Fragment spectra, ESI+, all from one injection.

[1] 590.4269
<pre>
133.0862: 100%
291.2326: 91% <C19H31O2+>
247.2062: 55% <C17H27O+>
165.0914: 35% <C10H13O2+>
121.0650: 27% <C8H9O+>
177.1125: 23%
147.0808: 15% <C10H11O+>
209.1177: 14% <C12H17O3+>
149.0964: 7% <C10H13O+>
273.2224: 7% <C19H29O+>
447.2599: 6% <C22H39O9+>
335.2589: 6%
131.0706: 5% <C6H11O3+>
163.1121: 5% <C11H15O+>
</pre>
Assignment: [M+NH4]+ of C31H56O9; a weak lead is CCCCCCCCCc1ccc(OCCOCCOCCOCCOCCOCCOCCOCCO)cc1 or something close to it. (p = 0.52). It comes off at 6.6 min.
Possible structures for C31H56O9 [M+NH4]+ (probability): CCCCCCCCCc1ccc(OCCOCCOCCOCCOCCOCCOCCOCCO)cc1: 32%; CCCCCCC(C)(C)c1ccc(OCCOCCOCCOCCOCCOCCOCCOCCO)cc1: 6%; CCC(C)CCC(CC)c1ccc(OCCOCCOCCOCCOCCOCCOCCOCCO)cc1: 4%; CCCCC(CCCC)c1ccc(OCCOCCOCCOCCOCCOCCOCCOCCO)cc1: 4%; CCCCCC(C)(CC)c1ccc(OCCOCCOCCOCCOCCOCCOCCOCCO)cc1: 3%; not listed: 51%

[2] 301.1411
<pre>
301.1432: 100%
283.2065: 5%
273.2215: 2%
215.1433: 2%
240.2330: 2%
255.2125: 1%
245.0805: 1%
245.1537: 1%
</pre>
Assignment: Ion formula C16H22NaO4+; adduct and structure open. Another ion of the same compound would help confirm this. It comes off at 6.6 min.

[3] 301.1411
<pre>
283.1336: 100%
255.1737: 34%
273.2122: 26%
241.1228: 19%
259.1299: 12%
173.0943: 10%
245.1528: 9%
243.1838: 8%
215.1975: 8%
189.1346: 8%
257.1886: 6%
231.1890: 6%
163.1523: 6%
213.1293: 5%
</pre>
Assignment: Tentative composition C16H22NaO4+. It comes off at 6.6 min.

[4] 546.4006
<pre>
133.0863: 100%
291.2327: 88% <C19H31O2+>
247.2062: 53% <C17H27O+>
165.0914: 45% <C10H13O2+>
121.0650: 35% <C8H9O+>
177.1125: 23%
209.1178: 22% <C12H17O3+>
403.2338: 19% <C20H35O8+>
147.0809: 14% <C10H11O+>
149.0965: 7% <C10H13O+>
335.2587: 6%
529.3739: 6% <C29H53O8+ (loss of NH3)>
191.1071: 5% <C12H15O2+>
273.2219: 5% <C19H29O+>
</pre>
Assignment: [M+NH4]+ of C29H52O8; a weak lead is CCCCCCCCCc1ccc(OCCOCCOCCOCCOCCOCCOCCO)cc1 or something close to it. (p = 0.51). It comes off at 6.7 min.
Possible structures for C29H52O8 [M+NH4]+ (probability): CCCCCCCCCc1ccc(OCCOCCOCCOCCOCCOCCOCCO)cc1: 21%; CCCCCCC(C)(C)c1ccc(OCCOCCOCCOCCOCCOCCOCCO)cc1: 17%; not listed: 62%

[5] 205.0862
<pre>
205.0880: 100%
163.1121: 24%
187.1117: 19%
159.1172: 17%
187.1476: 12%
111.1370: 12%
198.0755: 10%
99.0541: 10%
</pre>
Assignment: Tentative composition C12H13O3+. This scan alone may not settle the call. It comes off at 6.7 min.

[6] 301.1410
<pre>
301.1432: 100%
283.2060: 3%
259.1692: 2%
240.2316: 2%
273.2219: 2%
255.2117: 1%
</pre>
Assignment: Ion formula C16H22NaO4+; adduct and structure open. Another ion of the same compound would help confirm this. It comes off at 6.8 min.

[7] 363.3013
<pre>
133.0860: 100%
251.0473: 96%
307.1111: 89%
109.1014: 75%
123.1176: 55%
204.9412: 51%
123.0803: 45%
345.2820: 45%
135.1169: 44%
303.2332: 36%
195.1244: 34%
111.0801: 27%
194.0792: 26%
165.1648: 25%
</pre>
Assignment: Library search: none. Formula: undetermined. By mass alone: 165.1648 C12H21+, 135.1169 C10H15+, 133.0860 C6H13O3+, 123.1176 C9H15+, 109.1014 C8H13+. Often a marker: 133.0860 (polyethylene glycol unit); isomers are possible. It comes off at 6.8 min.

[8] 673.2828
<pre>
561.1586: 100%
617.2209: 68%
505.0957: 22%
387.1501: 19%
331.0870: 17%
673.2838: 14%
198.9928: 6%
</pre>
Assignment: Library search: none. Tentative formulas, best first: C33H46NaO13+ (94% of fragment height). Top candidate: [M+Na]+ of C33H46O13. Under C33H46NaO13+: fragments: 617.2209 C29H38NaO13+, 561.1586 C25H30NaO13+, 505.0957 C21H22NaO13+, 387.1501 C14H27O12+, 331.0870 C10H19O12+. Neutral losses: C4H8 to 617.2209. It comes off at 6.9 min.

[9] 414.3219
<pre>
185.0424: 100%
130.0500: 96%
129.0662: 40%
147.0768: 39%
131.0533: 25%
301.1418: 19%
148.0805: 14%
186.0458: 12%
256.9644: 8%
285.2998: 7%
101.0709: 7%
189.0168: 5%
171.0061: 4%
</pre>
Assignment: Tentative composition C23H44NO5+. It comes off at 6.9 min.

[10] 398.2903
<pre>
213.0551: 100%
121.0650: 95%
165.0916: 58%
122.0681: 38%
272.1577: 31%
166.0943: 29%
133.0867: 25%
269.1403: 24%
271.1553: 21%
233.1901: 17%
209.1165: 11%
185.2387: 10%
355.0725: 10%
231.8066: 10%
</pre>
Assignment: Ion formula C22H40NO5+; adduct and structure open. This scan alone may not settle the call. It comes off at 7.0 min.

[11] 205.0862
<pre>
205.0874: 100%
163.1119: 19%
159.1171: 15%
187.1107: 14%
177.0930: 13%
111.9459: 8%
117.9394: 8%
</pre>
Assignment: Tentative composition C12H13O3+. This scan alone may not settle the call. It comes off at 7.0 min.

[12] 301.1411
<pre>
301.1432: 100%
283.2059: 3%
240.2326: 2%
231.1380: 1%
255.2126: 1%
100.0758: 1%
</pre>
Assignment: Tentative composition C16H22NaO4+. It comes off at 7.0 min.

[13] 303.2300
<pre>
303.2323: 100% <C20H31O2+ (precursor)>
285.2221: 12% <C20H29O+ (loss of H2O)>
275.2375: 8% <C19H31O+ (loss of CO)>
245.1905: 5% <C17H25O+ (loss of C3H6O)>
257.2270: 4% <C19H29+ (loss of CH2O2)>
267.2113: 2% <C20H27+ (loss of 2 H2O)>
247.1699: 2% <C16H23O2+ (loss of C4H8)>
220.9714: 2%
233.1549: 1% <C15H21O2+ (loss of C5H10)>
201.1634: 1% <C15H21+>
109.1018: 1% <C8H13+>
215.1788: 1%
135.1173: 1% <C10H15+>
123.1170: 1% <C9H15+>
</pre>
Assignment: Tentative composition C20H31O2+. (p = 0.80). It comes off at 7.1 min.

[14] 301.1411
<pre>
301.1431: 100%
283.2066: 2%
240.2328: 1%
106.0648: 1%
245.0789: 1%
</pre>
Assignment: Tentative composition C16H22NaO4+. It comes off at 7.2 min.

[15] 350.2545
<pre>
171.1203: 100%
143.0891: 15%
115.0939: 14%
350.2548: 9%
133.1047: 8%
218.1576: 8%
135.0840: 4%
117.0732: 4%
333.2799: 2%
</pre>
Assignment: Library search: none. Tentative formulas, best first: C18H40NOS2+ (78% of fragment height). It comes off at 7.3 min.

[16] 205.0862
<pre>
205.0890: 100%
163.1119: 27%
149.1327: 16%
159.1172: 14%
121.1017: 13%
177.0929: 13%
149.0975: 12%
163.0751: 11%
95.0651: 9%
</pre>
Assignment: Tentative composition C12H13O3+. This scan alone may not settle the call. It comes off at 7.4 min.

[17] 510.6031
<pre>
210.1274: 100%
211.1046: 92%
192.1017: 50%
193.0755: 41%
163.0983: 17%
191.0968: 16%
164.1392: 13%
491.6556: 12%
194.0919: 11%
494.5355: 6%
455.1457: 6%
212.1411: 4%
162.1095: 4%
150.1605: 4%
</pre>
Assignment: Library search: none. Formula: undetermined. By mass alone: 164.1392 C6H18N3O2+, 163.0983 C8H11N4+. It comes off at 7.6 min.

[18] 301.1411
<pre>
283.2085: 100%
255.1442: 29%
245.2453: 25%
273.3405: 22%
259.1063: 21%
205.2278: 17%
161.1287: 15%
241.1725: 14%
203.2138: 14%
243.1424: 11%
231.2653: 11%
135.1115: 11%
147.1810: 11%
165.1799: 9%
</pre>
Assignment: Tentative composition C16H22NaO4+. This scan alone may not settle the call. It comes off at 7.7 min.

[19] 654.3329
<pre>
581.2444: 100% <C29H43O8P2+ (loss of C4H11N)>
637.3059: 37% <C33H51O8P2+ (loss of NH3)>
525.1779: 25%
598.2715: 14% <C29H46NO8P2+ (loss of C4H8)>
369.1842: 13% <C19H30O5P+>
654.3343: 13% <C33H54NO8P2+ (precursor)>
393.0833: 7%
542.2079: 4%
144.8905: 3%
207.1709: 3%
283.1124: 3%
272.8900: 2%
289.1003: 2%
275.2636: 2%
</pre>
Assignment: Tentative composition C33H54NO8P2+. (p = 0.58). It comes off at 7.8 min.
Possible structures for C33H50O8P2 [M+NH4]+ (probability): CC(C)(C)c1ccc(OP2(=O)OCC3(CO2)COP(=O)(Oc2ccc(C(C)(C)C)cc2C(C)(C)C)OC3)c(C(C)(C)C)c1: 33%; not listed: 67%

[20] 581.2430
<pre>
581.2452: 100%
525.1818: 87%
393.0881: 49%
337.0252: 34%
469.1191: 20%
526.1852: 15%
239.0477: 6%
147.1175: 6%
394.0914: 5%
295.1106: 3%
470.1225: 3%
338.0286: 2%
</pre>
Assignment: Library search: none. Formula: undetermined. Neutral losses: C4H8 to 525.1818. By mass alone: 147.1175 C11H15+. It comes off at 7.8 min.

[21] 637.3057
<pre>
581.2443: 100% <C29H43O8P2+ (loss of C4H8)>
525.1813: 39% <C25H35O8P2+>
393.0876: 16% <C15H23O8P2+>
637.3066: 13% <C33H51O8P2+ (precursor)>
337.0247: 7% <C11H15O8P2+>
469.1184: 5% <C21H27O8P2+>
</pre>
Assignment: Tentative composition C33H51O8P2+. Another ion of the same compound would help confirm this. (p = 0.69). It comes off at 7.9 min.

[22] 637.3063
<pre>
581.2435: 100% <C29H43O8P2+ (loss of C4H8)>
525.1806: 39% <C25H35O8P2+>
393.0870: 17% <C15H23O8P2+>
637.3058: 14% <C33H51O8P2+ (precursor)>
337.0245: 7% <C11H15O8P2+>
469.1180: 4% <C21H27O8P2+>
</pre>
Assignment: Tentative composition C33H51O8P2+. Another ion of the same compound would help confirm this. (p = 0.70). It comes off at 8.1 min.

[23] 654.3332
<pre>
598.2707: 100% <C29H46NO8P2+ (loss of C4H8)>
369.1835: 91% <C19H30O5P+>
654.3344: 89% <C33H54NO8P2+ (precursor)>
637.3065: 46% <C33H51O8P2+ (loss of NH3)>
542.2079: 33% <C25H38NO8P2+>
581.2440: 29% <C29H43O8P2+ (loss of C4H11N)>
313.1211: 15% <C15H22O5P+>
181.0258: 13% <C5H10O5P+>
230.0948: 11% <C10H17NO3P+>
283.1103: 10% <C14H20O4P+>
525.1817: 6% <C25H35O8P2+>
368.1996: 5% <C19H31NO4P+>
338.1862: 4%
370.1880: 4%
</pre>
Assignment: Tentative composition C33H54NO8P2+. This scan alone may not settle the call. (p = 0.68). It comes off at 8.1 min.

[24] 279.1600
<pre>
149.0236: 100% <C8H5O3+>
</pre>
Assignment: Ion C16H23O4+, likely [M+H]+ of C16H22O4; structure open. (p = 0.70). It comes off at 8.2 min.
Possible structures for C16H22O4 [M+H]+ (probability): Dibutyl phthalate, CCCCOC(=O)c1ccccc1C(=O)OCCCC: 18%; Octyl hydrogen phthalate, CCCCCCCCOC(=O)c1ccccc1C(=O)O: 5%; Diisobutyl phthalate, CC(C)COC(=O)c1ccccc1C(=O)OCC(C)C: 4%; not listed: 73%

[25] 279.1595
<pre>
149.0237: 100% <C8H5O3+>
279.1565: 3% <C16H23O4+ (precursor)>
125.0600: 3%
</pre>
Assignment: Ion C16H23O4+, likely [M+H]+ of C16H22O4; structure open. Likely class: Benzene and substituted derivatives. (p = 0.81). It comes off at 8.4 min.
Possible structures for C16H22O4 [M+H]+ (probability): Dibutyl phthalate, CCCCOC(=O)c1ccccc1C(=O)OCCCC: 30%; Diisobutyl phthalate, CC(C)COC(=O)c1ccccc1C(=O)OCC(C)C: 7%; Octyl hydrogen phthalate, CCCCCCCCOC(=O)c1ccccc1C(=O)O: 7%; not listed: 56%

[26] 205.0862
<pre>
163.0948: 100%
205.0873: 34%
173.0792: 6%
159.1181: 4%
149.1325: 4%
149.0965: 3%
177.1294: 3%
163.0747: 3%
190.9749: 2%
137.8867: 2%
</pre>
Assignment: Tentative composition C12H13O3+. This scan alone may not settle the call. It comes off at 8.4 min.

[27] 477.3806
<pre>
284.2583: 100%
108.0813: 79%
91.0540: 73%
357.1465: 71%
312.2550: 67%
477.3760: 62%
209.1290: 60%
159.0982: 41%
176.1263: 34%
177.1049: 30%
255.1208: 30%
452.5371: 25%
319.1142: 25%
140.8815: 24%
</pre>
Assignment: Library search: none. Formula: undetermined. By mass alone: 108.0813 C7H10N+, 91.0540 C7H7+. Often a marker: 91.0540 (benzyl or tropylium); isomers are possible. It comes off at 8.4 min.

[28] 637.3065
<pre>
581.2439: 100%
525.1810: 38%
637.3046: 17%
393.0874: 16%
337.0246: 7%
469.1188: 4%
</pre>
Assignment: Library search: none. Tentative formulas, best first: C29H49O15+ (92% of fragment height). Top candidate: [M+H]+ of C29H48O15. Under C29H49O15+: main product ions: 581.2439 C25H41O15+, 525.1810 C21H33O15+, 469.1188 C17H25O15+, 393.0874 C11H21O15+, 337.0246 C7H13O15+. Neutral losses: C4H8 to 581.2439. It comes off at 8.4 min.

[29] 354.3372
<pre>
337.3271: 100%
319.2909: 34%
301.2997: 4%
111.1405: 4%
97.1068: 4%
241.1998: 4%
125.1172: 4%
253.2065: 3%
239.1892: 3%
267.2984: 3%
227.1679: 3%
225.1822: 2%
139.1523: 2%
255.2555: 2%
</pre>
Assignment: Tentative composition C22H44NO2+. Much of the strong signal is not assigned to this ion. It comes off at 8.5 min.

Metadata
Acquired on: LTQ Velos ETD
Run type: pooled QC
Method: LC-MS/MS lipidomics, positive mode
Data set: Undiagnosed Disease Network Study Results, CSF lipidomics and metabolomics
